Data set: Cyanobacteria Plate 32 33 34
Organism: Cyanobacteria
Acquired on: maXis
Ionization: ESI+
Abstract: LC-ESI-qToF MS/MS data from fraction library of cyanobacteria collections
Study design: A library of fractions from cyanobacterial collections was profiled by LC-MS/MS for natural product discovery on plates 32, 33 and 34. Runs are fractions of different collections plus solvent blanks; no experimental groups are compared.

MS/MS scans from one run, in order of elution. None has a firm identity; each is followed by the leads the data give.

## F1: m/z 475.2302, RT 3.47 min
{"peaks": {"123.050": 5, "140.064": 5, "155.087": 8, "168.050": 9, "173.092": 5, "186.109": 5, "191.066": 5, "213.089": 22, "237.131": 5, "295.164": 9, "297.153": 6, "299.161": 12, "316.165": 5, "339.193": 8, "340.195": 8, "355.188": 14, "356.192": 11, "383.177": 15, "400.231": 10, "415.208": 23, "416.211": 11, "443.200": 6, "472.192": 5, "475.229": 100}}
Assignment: Ion formula probably C24H36NaO8+. This scan alone may not settle the call.

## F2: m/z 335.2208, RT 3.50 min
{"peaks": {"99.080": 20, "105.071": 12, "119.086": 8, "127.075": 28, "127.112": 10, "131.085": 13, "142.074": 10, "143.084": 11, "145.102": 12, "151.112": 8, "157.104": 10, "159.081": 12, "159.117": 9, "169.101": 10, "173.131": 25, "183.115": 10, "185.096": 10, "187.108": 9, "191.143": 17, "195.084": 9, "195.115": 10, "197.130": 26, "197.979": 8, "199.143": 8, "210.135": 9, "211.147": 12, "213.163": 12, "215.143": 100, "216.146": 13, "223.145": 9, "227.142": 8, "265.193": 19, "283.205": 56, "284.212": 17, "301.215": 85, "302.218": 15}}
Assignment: Ion formula probably C20H31O4+.

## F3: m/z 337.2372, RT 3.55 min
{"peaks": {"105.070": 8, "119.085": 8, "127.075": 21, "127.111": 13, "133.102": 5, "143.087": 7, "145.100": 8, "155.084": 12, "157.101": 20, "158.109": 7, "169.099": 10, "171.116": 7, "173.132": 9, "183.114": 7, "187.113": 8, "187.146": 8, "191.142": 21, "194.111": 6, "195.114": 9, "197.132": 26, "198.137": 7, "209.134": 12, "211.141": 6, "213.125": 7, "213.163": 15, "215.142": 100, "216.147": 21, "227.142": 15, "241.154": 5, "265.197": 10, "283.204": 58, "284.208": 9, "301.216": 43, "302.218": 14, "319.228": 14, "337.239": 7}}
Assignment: Ion formula probably C20H33O4+. This ion alone may not settle the call. Much of the strong signal is not assigned to this ion.

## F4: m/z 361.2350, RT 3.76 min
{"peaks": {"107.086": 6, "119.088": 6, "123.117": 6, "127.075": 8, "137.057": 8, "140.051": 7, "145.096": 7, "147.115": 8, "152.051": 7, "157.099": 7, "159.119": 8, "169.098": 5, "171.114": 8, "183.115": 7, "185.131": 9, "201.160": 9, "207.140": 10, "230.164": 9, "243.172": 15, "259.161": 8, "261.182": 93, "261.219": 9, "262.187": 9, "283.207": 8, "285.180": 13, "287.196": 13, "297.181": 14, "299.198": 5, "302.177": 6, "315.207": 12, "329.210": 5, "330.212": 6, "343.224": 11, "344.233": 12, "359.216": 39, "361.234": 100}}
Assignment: Ion formula probably C20H34NaO4+. Likely class: Prenol lipids. Estimated probability 0.82.
Structure candidates for C20H34O4 [M+Na]+, most likely first: CC=C(C)C(=O)OC1CC2(C)CCC(C(C)C)C2(O)CCC1(C)O (19%) | something else (81%)

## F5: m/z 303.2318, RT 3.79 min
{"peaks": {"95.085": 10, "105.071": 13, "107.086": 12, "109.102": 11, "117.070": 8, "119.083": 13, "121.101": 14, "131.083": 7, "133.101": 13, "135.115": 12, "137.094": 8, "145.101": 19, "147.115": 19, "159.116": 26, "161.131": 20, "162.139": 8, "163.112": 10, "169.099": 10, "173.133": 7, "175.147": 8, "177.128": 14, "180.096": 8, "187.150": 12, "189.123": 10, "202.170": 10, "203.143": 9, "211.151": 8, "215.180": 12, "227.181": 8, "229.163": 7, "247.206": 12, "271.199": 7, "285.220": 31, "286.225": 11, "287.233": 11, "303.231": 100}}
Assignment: Ion formula C20H31O2+; adduct and structure open.

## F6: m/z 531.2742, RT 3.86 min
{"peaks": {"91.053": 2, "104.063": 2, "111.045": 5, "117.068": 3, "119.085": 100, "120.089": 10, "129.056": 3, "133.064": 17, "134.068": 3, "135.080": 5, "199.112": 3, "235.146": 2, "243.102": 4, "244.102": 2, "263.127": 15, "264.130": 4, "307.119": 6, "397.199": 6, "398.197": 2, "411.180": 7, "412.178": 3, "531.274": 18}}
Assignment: Small ions: 119.085 C9H11+, 111.045 C6H7O2+.

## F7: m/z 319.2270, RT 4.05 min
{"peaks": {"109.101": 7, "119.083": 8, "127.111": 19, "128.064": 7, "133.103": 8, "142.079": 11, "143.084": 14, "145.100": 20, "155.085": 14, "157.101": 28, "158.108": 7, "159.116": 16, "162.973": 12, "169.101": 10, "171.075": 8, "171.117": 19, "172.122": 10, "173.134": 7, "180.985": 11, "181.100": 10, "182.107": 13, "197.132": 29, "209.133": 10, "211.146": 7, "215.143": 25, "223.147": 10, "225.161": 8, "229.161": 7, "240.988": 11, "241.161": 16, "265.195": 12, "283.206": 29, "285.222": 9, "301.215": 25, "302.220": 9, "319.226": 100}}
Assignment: Ion formula C20H31O3+; adduct and structure open.

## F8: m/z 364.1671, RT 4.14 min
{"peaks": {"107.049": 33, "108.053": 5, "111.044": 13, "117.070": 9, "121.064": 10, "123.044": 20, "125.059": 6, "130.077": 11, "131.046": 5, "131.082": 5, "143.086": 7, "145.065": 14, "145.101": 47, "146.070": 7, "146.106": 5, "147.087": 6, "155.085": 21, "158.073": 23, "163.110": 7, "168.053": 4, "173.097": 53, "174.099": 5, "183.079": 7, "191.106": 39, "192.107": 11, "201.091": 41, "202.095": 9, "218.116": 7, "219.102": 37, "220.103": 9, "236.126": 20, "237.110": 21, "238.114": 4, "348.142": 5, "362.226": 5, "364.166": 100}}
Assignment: Formula candidates: C19H27NO4P+, score 0.64. Small ions: 155.085 C12H11+, 145.101 C11H13+, 107.049 C7H7O+.

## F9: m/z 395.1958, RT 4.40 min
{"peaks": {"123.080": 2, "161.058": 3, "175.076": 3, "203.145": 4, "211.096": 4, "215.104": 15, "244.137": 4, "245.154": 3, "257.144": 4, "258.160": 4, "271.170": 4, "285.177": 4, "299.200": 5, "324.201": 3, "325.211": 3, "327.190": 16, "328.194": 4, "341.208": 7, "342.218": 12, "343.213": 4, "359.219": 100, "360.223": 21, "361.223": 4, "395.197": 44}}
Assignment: Likely formula C20H33ClO4 ([M+Na]+, ion C20H33ClNaO4+). Estimated probability 0.79.
Structure candidates for C20H33ClO4 [M+Na]+, most likely first: CCCCCC(O)C=CC1C(O)CC(Cl)C1CC=CCCCC(=O)O (11%) | something else (89%)

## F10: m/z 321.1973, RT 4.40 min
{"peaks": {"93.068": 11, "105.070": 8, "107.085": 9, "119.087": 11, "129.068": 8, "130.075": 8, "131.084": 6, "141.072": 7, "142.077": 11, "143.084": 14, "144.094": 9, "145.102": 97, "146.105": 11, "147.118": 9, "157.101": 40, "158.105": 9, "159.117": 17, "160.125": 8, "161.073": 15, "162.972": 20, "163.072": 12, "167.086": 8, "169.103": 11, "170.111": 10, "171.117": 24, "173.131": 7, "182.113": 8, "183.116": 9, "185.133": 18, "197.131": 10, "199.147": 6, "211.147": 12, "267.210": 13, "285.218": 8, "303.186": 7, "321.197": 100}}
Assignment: Small ions: 171.117 C13H15+, 157.101 C12H13+, 145.102 C11H13+.

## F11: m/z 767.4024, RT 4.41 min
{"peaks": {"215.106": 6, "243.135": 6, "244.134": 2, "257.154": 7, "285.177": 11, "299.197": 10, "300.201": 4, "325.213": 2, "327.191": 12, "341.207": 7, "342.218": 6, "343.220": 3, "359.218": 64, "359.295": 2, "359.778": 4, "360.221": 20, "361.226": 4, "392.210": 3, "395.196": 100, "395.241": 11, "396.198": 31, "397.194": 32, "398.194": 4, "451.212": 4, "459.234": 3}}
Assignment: Likely formula C20H33ClO4 ([2M+Na]+, ion C40H66Cl2NaO8+). This ion alone may not settle the call. Estimated probability 0.78.

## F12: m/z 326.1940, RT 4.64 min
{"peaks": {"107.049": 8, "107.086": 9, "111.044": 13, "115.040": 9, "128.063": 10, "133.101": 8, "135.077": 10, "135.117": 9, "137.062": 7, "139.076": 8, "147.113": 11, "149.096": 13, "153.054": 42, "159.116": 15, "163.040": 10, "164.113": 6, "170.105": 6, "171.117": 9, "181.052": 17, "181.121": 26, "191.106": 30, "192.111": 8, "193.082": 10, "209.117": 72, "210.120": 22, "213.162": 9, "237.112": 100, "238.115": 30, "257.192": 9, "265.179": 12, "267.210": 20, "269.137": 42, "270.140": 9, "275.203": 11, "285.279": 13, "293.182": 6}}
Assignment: Small ions: 171.117 C13H15+, 159.116 C12H15+, 107.086 C8H11+.

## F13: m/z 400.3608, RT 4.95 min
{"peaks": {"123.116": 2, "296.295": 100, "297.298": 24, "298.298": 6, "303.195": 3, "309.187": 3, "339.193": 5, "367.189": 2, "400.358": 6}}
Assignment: [M+H]+ of C23H46N2O3; probably pendecamaine, CCCCCCCCCCCCCCCC(=O)NCCC[N+](C)(C)CC(=O)[O-] or a near isomer. The selected precursor is its M+1 isotope peak. Estimated probability 0.76.

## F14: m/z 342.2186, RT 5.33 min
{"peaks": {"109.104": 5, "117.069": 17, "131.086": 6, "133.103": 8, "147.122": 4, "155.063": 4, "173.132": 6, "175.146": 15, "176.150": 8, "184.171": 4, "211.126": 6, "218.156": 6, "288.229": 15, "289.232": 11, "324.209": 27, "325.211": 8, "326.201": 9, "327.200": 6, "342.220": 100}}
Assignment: Precursor loses H2O to 324.209. Small ions: 173.132 C13H17+, 131.086 C10H11+, 117.069 C9H9+.

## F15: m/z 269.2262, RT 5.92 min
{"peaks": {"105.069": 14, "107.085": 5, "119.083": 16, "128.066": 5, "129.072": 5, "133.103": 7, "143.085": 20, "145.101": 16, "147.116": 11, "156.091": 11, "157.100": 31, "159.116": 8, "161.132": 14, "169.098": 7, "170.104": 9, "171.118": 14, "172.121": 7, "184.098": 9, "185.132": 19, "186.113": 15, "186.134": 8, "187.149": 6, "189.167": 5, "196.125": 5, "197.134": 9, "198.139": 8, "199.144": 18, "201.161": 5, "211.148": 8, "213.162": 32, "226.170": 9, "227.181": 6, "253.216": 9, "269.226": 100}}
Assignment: Ion formula probably C20H29+.
